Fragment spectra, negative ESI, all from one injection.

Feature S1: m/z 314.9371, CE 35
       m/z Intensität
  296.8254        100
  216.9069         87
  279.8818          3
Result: Likely inorganic or metal-containing ion. (p = 0.65).

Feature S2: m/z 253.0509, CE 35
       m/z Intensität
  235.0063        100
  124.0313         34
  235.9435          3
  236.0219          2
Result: The ion is C7H13N2O6S-. This scan alone may not settle the call. Much of the strong signal is not assigned to this ion.

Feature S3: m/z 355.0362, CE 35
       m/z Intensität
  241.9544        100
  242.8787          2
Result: Likely inorganic or metal-containing ion. (p = 0.65).
